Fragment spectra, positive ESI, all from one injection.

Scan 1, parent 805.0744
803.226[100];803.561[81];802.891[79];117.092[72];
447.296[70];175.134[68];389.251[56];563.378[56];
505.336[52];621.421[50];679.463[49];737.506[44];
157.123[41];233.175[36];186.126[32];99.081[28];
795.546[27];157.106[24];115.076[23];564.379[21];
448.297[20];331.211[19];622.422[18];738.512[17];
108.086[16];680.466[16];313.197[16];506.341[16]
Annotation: Unassigned. tR 9.8 min.

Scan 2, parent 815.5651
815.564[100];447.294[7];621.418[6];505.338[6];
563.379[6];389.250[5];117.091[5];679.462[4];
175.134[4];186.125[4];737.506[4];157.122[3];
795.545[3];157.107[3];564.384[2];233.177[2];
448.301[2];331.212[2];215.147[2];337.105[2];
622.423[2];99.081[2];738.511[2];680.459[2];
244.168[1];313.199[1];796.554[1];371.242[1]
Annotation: Best ion formula, uncertain: C46H81NaO8P+. Another ion of the same compound would help confirm this. tR 9.8 min.
Peaks:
  815.564 = C46H81NaO8P+ (precursor)
  737.506 = C40H75NaO8P+ (C6H6 lost)
  563.379 = C31H57NaO5P+
  505.338 = C28H51NaO4P+
  233.177 = C12H25O4+
  175.134 = C9H19O3+
  157.122 = C9H17O2+
  117.091 = C6H13O2+
  99.081 = C6H11O+

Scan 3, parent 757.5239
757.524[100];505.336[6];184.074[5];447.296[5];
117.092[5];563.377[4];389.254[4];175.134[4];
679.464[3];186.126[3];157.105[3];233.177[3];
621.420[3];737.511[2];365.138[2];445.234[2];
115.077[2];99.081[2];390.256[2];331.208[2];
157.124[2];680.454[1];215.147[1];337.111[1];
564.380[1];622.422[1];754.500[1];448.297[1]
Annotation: Best ion formula, uncertain: C42H75N2NaO6P+. Another ion of the same compound would help confirm this. tR 9.4 min.
Peaks:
  757.524 = C42H75N2NaO6P+ (precursor)
  186.126 = C11H17NNa+
  157.124 = C9H17O2+
  117.092 = C6H13O2+
  115.077 = C6H11O2+
  99.081 = C6H11O+

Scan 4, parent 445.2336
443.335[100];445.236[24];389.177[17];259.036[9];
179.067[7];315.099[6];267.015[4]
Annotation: Ion formula C20H39NaO7P+; adduct and structure open. Another ion of the same compound would help confirm this. Much of the strong signal is not assigned to this ion. tR 10.7 min.

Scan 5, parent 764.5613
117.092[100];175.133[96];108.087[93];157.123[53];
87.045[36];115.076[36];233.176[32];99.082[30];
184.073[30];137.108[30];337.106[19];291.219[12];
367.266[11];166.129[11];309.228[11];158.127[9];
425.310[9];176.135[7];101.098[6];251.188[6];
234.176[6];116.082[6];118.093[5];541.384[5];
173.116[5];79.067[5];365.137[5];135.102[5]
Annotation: Probably PC O-36:6, C44H78NO7P, as [M+H]+. A better scan would help confirm this. tR 9.6 min.
Peaks:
  425.310 = C28H41O3+
  233.176 = C12H25O4+
  184.073 = C5H15NO4P+
  175.133 = C9H19O3+
  173.116 = C9H17O3+
  157.123 = C9H17O2+
  135.102 = C6H15O3+
  117.092 = C6H13O2+
  115.076 = C6H11O2+
  101.098 = C6H13O+
  99.082 = C6H11O+
  87.045 = C4H7O2+

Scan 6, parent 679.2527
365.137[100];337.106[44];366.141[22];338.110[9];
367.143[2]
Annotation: Formula candidates: C40H39O10+, score 0.16. tR 10.4 min.

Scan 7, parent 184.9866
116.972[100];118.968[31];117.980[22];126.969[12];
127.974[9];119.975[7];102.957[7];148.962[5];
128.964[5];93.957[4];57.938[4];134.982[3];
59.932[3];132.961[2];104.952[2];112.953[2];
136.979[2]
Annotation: Reads as inorganic or metal-containing ion. tR 10.5 min.

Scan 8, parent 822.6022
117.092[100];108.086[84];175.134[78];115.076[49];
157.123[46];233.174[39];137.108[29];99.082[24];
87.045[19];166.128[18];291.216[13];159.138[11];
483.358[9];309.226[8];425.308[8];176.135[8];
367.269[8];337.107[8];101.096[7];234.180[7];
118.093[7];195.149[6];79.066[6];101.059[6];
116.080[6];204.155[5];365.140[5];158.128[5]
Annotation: Low-mass fragments fit 137.108 C8H13N2+, 87.045 C4H7O2+. tR 10.1 min.

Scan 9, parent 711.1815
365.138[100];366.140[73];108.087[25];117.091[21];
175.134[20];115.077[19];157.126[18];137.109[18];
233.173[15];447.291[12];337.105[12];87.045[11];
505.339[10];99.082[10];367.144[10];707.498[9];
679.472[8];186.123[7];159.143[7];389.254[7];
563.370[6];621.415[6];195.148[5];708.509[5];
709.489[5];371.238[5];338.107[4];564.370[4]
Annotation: Low-mass fragments fit 137.109 C8H13N2+, 87.045 C4H7O2+. tR 10.0 min.

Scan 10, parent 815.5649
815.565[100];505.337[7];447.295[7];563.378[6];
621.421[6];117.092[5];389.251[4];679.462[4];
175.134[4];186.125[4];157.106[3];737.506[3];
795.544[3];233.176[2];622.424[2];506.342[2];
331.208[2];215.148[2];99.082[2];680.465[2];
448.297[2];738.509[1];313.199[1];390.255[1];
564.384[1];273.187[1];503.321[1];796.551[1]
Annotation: Best ion formula, uncertain: C46H81NaO8P+. Another ion of the same compound would help confirm this. tR 9.9 min.
Peaks:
  815.565 = C46H81NaO8P+ (precursor)
  737.506 = C40H75NaO8P+ (C6H6 lost)
  505.337 = C28H51NaO4P+
  273.187 = C18H25O2+
  233.176 = C12H25O4+
  175.134 = C9H19O3+
  117.092 = C6H13O2+
  99.082 = C6H11O+

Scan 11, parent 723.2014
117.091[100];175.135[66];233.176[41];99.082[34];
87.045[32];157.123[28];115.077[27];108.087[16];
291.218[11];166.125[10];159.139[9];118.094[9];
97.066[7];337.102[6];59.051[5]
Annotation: Formula candidates: C29H39O21+, score 0.49. Low-mass fragments fit 115.077 C6H11O2+, 87.045 C4H7O2+. tR 10.4 min.

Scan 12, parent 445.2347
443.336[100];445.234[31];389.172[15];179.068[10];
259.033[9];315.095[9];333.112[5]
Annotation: Best ion formula, uncertain: C20H39NaO7P+. Much of the strong signal is not assigned to this ion. tR 10.7 min.

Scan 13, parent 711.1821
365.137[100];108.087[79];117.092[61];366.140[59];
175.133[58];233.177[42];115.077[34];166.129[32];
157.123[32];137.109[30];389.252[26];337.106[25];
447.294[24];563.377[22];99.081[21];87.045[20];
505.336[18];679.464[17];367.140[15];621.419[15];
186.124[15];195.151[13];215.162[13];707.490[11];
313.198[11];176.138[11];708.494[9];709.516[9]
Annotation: Low-mass fragments fit 137.109 C8H13N2+, 87.045 C4H7O2+. tR 9.5 min.

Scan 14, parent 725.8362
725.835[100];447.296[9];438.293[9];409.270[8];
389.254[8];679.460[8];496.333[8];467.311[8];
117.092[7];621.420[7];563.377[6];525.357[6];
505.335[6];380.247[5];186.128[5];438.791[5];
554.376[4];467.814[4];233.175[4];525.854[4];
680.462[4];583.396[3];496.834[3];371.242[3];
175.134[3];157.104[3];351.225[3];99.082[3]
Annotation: Low-mass fragments fit 99.082 C6H11O+. tR 9.5 min.

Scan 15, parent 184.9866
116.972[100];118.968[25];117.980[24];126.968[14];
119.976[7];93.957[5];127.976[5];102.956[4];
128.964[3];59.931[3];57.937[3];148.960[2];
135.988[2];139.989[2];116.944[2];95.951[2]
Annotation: Reads as inorganic or metal-containing ion. tR 10.6 min.

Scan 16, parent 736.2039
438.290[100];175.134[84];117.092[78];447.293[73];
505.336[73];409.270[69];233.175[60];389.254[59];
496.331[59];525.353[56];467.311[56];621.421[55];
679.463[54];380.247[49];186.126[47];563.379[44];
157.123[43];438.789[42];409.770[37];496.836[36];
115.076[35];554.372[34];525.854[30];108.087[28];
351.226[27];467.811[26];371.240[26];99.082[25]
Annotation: Low-mass fragments fit 99.082 C6H11O+. tR 10.4 min.

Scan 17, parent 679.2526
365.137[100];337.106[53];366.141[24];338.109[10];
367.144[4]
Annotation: Formula candidates: C40H39O10+, score 0.20. tR 9.9 min.

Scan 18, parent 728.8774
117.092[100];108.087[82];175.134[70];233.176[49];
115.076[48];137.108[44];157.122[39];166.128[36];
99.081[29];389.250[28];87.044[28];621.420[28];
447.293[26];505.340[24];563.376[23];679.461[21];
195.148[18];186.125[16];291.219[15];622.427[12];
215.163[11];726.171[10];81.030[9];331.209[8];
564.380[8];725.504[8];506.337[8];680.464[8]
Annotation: Low-mass fragments fit 137.108 C8H13N2+, 87.044 C4H7O2+. tR 10.4 min.

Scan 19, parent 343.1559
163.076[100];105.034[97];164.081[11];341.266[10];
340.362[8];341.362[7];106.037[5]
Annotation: [M+H]+ of C20H22O5; best candidate, uncertain: Di(propylene glycol) dibenzoate, CC(COCC(C)OC(=O)c1ccccc1)OC(=O)c1ccccc1. Likely class: Benzene and substituted derivatives. tR 9.8 min.
Peaks:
  163.076 = C10H11O2+ (C10H12O3 lost)
  105.034 = C7H5O+
Chance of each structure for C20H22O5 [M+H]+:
  Di(propylene glycol) dibenzoate, CC(COCC(C)OC(=O)c1ccccc1)OC(=O)c1ccccc1: 0.60
  2-(2-benzoyloxypropoxy)propyl benzoate, CC(COC(=O)c1ccccc1)OCC(C)OC(=O)c1ccccc1: 0.11
  3-(3-benzoyloxypropoxy)propyl benzoate, O=C(OCCCOCCCOC(=O)c1ccccc1)c1ccccc1: 0.10
  2-(1-benzoyloxypropan-2-yloxy)propyl benzoate, CC(COC(=O)c1ccccc1)OC(C)COC(=O)c1ccccc1: 0.09
  other: 0.10

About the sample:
Source: Homo sapiens
Acquired on: maXis
Study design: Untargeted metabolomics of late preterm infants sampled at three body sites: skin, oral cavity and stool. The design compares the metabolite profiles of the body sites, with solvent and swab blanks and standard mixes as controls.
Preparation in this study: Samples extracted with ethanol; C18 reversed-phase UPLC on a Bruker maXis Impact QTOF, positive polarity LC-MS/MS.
Method: C18 RP-UPLC maXis Impact positive mode
Material: oral cavity swab
Clinical group: healthy late preterm infant
Tags: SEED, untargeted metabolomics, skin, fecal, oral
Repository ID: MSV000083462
